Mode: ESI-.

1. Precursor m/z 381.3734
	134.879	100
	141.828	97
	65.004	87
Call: Ion formula probably C25H49O2-. This scan alone may not settle the call. The spectrum may be mixed. Retention time: 854 s. CE 30.

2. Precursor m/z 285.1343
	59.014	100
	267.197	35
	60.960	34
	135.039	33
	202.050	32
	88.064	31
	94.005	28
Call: Composition C14H21O6-; not identified further. This scan alone may not settle the call. The spectrum may be mixed. Retention time: 854 s. CE 30.

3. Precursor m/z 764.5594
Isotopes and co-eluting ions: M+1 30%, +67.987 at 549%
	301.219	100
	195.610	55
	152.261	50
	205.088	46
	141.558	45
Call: Composition C44H79NO7P-; not identified further. This scan alone may not settle the call. Some main peaks are unassigned, so the spectrum may be mixed. Retention time: 855 s. CE 30.

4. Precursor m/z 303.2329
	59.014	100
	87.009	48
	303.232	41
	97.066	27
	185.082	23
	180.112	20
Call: Ion formula probably C20H31O2-. Possibly formed in the source. Confidence 0.89. The spectrum may be mixed. Retention time: 853 s. CE 30.
Assigned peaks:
m/z 59.014 C2H3O2-
m/z 97.066 C6H9O-
m/z 303.232 precursor

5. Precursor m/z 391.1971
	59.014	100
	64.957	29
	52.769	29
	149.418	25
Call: Composition C18H31O9-; not identified further. This scan alone may not settle the call. Confidence 0.90. The spectrum may be mixed. Retention time: 854 s. CE 30.
Assigned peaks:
m/z 59.014 C2H3O2-

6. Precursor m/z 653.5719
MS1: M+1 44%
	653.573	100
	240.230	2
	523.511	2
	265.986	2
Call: Ion formula probably C40H77O6-. Retention time: 854 s. CE 30.

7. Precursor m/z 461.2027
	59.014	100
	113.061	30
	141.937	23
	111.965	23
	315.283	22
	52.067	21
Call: Ion formula probably C21H33O11-. This scan alone may not settle the call. Confidence 0.90. The spectrum may be mixed. Retention time: 855 s. CE 30.
Assigned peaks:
m/z 59.014 C2H3O2-
m/z 113.061 C6H9O2-

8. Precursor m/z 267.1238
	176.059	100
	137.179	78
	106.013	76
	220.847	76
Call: Ion formula probably C14H19O5-. This ion alone may not settle the call. The spectrum may be mixed. Retention time: 853 s. CE 30.

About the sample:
Species: Caenorhabditis elegans
Instrument: Thermo Orbitrap ID-X Tribrid
Medium: NGM plates with OP50, 51 mM NaCl
Material: whole worms (day 1 adults)
Method: negative mode lipidomics, C18
Time: day 1 adult
Genotype: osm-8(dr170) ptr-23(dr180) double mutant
This injection: sample source: C.Elegans tissue
Study: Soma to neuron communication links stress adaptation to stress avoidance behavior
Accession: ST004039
